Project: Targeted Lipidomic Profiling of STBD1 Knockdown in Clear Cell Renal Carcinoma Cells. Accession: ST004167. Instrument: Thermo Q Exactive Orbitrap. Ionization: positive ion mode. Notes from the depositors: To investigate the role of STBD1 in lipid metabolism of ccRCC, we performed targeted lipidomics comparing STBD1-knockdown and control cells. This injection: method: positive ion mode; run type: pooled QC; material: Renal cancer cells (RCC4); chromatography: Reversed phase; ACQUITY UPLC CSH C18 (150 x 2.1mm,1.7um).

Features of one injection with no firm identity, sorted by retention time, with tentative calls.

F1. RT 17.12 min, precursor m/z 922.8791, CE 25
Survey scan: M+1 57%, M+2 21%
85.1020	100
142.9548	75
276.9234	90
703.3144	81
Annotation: Ion formula probably C58H116NO6+.

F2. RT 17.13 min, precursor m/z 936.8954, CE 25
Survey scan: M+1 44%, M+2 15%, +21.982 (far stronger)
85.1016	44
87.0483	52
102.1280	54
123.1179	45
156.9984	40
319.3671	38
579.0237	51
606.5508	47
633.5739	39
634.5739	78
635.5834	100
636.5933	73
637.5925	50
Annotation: Assigned ions: 123.1179 C9H15+, 85.1016 C6H13+. Ion formula probably C59H118NO6+. Some main peaks are unassigned, so the spectrum may be mixed.

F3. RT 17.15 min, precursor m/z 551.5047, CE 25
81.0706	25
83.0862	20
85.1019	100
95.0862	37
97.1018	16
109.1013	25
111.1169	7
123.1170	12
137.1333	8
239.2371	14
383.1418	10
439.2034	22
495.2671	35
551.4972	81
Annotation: By mass alone: 109.1013 C8H13+, 95.0862 C7H11+, 85.1019 C6H13+, 83.0862 C6H11+, 81.0706 C6H9+. No formula scored well. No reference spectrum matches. The spectrum may be mixed.

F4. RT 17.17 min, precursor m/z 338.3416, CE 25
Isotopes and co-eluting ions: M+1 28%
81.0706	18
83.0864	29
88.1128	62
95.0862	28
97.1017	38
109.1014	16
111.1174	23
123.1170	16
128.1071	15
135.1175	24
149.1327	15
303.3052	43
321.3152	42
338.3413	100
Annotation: Mass differences fit H2O + NH3 to 303.3052. By mass alone: 135.1175 C10H15+, 97.1017 C7H13+, 95.0862 C7H11+, 88.1128 C5H14N+, 83.0864 C6H11+. No formula scored well. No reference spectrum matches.

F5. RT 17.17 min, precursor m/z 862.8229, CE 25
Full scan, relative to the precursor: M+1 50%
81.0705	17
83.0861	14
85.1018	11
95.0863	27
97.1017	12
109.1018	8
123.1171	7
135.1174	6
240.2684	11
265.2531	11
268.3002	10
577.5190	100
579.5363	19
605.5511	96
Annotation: Peaks explained: 579.5363 C37H71O4+, 95.0863 C7H11+. Ion formula probably C55H108NO5+.

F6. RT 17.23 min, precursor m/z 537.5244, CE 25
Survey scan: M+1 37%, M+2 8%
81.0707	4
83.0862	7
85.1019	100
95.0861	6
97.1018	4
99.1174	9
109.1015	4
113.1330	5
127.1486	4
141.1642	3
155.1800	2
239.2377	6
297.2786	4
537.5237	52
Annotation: Ion formula probably C35H69O3+. A better scan would help confirm this.

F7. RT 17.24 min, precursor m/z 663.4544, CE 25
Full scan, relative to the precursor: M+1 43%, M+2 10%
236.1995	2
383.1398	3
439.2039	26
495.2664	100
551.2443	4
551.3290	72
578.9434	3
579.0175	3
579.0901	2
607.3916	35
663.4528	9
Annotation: Likely Tris(2,4-di-tert-butylphenyl)phosphate, CC(C)(C)c1ccc(OP(=O)(Oc2ccc(C(C)(C)C)cc2C(C)(C)C)Oc2ccc(C(C)(C)C)cc2C(C)(C)C)c(C(C)(C)C)c1 (C42H63O4P, [M+H]+).

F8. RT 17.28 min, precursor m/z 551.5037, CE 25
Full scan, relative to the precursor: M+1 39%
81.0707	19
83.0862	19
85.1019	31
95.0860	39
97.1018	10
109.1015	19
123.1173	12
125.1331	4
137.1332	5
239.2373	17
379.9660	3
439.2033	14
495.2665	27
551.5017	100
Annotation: By mass alone: 109.1015 C8H13+, 95.0860 C7H11+, 85.1019 C6H13+, 83.0862 C6H11+, 81.0707 C6H9+. No formula scored well. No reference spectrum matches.

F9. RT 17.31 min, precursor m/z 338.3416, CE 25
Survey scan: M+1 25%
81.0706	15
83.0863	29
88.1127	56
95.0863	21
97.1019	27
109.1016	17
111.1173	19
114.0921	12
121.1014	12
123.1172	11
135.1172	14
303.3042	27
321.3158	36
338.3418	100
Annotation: Mass differences fit NH3 to 321.3158. Fragments: 321.3158 C22H41O+, 97.1019 C7H13+, 88.1127 C5H14N+, 83.0863 C6H11+. Ion C22H44NO+, likely [M+H]+ of C22H43NO; structure open. Likely class: Fatty Acyls.

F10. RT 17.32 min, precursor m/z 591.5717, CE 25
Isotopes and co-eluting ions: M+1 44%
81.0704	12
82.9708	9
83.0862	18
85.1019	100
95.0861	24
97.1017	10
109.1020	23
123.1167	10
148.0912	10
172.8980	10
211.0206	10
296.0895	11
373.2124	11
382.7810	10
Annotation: Formula candidates: C39H75O3+ (score 0.87, explains 55%). Under C39H75O3+: main product ions: 109.1020 C8H13+, 95.0861 C7H11+, 85.1019 C6H13+. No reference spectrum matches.

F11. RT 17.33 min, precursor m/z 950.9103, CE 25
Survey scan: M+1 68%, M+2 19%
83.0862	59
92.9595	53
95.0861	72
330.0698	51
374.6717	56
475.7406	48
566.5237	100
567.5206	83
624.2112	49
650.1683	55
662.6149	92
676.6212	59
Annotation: Ion formula probably C60H120NO6+. A better scan would help confirm this.

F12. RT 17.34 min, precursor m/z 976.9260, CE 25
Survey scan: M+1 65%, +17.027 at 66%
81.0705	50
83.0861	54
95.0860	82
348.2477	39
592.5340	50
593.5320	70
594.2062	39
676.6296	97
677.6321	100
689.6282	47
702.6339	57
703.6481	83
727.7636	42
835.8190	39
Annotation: Ion formula probably C62H122NO6+.

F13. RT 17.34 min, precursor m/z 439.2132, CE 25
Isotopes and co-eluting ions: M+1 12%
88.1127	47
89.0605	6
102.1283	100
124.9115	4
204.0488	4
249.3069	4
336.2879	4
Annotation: By mass alone: 102.1283 C6H16N+, 89.0605 C4H9O2+, 88.1127 C5H14N+. Formula candidates: C27H27N4O2+ (score 0.41, explains 71%). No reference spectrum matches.

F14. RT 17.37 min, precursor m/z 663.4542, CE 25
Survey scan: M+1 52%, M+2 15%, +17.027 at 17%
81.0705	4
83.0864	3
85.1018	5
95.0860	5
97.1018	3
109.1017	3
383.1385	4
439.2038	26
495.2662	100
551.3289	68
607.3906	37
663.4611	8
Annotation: Fragment formulas: 95.0860 C7H11+, 85.1018 C6H13+. Likely Tris(2,4-di-tert-butylphenyl)phosphate, CC(C)(C)c1ccc(OP(=O)(Oc2ccc(C(C)(C)C)cc2C(C)(C)C)Oc2ccc(C(C)(C)C)cc2C(C)(C)C)c(C(C)(C)C)c1 (C42H63O4P, [M+H]+).

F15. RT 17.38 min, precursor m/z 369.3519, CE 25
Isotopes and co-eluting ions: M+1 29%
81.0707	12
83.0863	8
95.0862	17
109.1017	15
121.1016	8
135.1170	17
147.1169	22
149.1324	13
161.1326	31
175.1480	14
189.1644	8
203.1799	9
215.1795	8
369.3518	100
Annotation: Fragments: 161.1326 C12H17+, 147.1169 C11H15+, 135.1170 C10H15+, 95.0862 C7H11+. Tentatively 5-beta-cholestan-3-beta,6-beta-diol, CC(C)CCCC(C)C1CCC2C3CC(O)C4CC(O)CCC4(C)C3CCC12C or a related isomer (C27H48O2, [M+H-2H2O]+). Likely class: Steroids and steroid derivatives.
Structure candidates, most likely first: Cholesterol, CC(C)CCCC(C)C1CCC2C3CC=C4CC(O)CCC4(C)C3CCC12C as [M+H-H2O]+ (30%) | 5-beta-cholestan-3-beta,6-beta-diol, CC(C)CCCC(C)C1CCC2C3CC(O)C4CC(O)CCC4(C)C3CCC12C as [M+H-2H2O]+ (5%) | other (65%)

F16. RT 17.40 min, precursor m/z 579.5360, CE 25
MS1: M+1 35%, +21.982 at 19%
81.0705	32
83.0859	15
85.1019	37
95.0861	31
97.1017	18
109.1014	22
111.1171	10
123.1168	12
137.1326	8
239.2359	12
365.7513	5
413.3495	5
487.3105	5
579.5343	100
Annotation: Fragment formulas: 95.0861 C7H11+, 85.1019 C6H13+, 81.0705 C6H9+. Ion C37H71O4+, likely [M+H-H2O]+ of C37H72O5; structure open. Likely class: Glycerolipids.

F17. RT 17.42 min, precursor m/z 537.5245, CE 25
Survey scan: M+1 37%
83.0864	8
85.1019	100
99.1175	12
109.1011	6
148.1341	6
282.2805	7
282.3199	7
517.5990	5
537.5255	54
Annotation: Peaks explained: 99.1175 C7H15+, 85.1019 C6H13+, 83.0864 C6H11+. Ion formula probably C35H69O3+. Likely class: Glycerolipids.

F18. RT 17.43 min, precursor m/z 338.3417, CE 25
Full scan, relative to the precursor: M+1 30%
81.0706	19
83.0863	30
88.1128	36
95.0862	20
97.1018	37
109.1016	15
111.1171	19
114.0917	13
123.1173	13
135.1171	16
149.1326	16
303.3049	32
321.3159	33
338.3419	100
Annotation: Mass differences fit NH3 to 321.3159, H2O + NH3 to 303.3049. Fragments: 321.3159 C22H41O+, 111.1171 C8H15+, 97.1018 C7H13+, 95.0862 C7H11+, 88.1128 C5H14N+, 83.0863 C6H11+. Ion C22H44NO+, likely [M+H]+ of C22H43NO; structure open. Likely class: Fatty Acyls.

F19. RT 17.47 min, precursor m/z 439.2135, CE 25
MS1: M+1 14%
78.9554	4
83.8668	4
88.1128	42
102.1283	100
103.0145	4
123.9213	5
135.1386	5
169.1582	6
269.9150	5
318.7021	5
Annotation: By mass alone: 102.1283 C6H16N+, 88.1128 C5H14N+. Formula candidates: C27H27N4O2+ (score 0.13, explains 55%). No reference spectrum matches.

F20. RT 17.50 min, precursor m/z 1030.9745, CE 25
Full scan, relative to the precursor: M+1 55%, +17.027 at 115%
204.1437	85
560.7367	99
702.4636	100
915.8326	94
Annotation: Ion formula probably C66H128NO6+. Some main peaks are unassigned, so the spectrum may be mixed.

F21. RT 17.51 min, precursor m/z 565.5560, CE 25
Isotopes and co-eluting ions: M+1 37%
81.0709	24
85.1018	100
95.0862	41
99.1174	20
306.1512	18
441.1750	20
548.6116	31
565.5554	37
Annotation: Ion formula probably C37H73O3+. A better scan would help confirm this.

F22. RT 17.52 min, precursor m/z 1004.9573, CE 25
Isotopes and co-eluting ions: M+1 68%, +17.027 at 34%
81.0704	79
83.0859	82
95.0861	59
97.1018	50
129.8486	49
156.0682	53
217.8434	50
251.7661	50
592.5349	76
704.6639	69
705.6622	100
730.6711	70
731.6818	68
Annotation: Assigned ions: 592.5349 C37H70NO4+, 97.1018 C7H13+, 95.0861 C7H11+, 83.0859 C6H11+, 81.0704 C6H9+. Ion formula probably C64H126NO6+.

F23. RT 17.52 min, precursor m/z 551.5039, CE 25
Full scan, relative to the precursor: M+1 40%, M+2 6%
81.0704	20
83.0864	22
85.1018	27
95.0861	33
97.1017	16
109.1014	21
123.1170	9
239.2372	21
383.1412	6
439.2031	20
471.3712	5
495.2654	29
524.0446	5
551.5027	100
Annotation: By mass alone: 109.1014 C8H13+, 95.0861 C7H11+, 85.1018 C6H13+, 83.0864 C6H11+, 81.0704 C6H9+. No formula scored well. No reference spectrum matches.

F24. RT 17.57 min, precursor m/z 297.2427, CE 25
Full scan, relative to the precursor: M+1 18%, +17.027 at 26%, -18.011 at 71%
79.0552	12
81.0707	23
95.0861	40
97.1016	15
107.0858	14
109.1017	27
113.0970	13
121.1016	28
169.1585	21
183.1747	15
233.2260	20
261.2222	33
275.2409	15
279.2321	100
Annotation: Mass differences fit 2 H2O to 261.2222. Peaks explained: 261.2222 C18H29O+, 121.1016 C9H13+, 95.0861 C7H11+. Composition C18H33O3+; not identified further.

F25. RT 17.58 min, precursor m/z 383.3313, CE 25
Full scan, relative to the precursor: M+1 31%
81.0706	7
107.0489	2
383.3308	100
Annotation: Ion formula probably C27H43O+. A better scan would help confirm this.
Structure candidates for C27H42O [M+H]+, most likely first: 3,5-cholestadien-7-one, CC(C)CCCC(C)C1CCC2C3C(=O)C=C4C=CCCC4(C)C3CCC12C (29%) | other (71%)

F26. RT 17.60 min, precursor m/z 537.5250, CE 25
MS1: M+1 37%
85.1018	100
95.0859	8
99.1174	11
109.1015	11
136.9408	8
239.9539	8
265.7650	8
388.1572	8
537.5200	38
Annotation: Ion formula probably C35H69O3+. A better scan would help confirm this.

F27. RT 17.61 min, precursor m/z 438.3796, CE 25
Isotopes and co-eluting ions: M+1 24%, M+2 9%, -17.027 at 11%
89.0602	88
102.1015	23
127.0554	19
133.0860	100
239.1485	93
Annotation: Ion formula probably C23H52NO6+.
Structure candidates for C23H48O6 [M+NH4]+, most likely first: 2-[2-[2-[2-(2-tridecoxyethoxy)ethoxy]ethoxy]ethoxy]ethanol, CCCCCCCCCCCCCOCCOCCOCCOCCOCCO (13%) | other (87%)

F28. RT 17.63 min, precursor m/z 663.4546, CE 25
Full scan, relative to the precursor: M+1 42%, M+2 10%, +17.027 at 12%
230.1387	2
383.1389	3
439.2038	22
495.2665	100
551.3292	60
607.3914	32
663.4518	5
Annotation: Likely Tris(2,4-di-tert-butylphenyl)phosphate, CC(C)(C)c1ccc(OP(=O)(Oc2ccc(C(C)(C)C)cc2C(C)(C)C)Oc2ccc(C(C)(C)C)cc2C(C)(C)C)c(C(C)(C)C)c1 (C42H63O4P, [M+H]+).

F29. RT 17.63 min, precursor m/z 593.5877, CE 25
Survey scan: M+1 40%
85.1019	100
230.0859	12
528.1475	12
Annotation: Ion formula probably C39H77O3+.
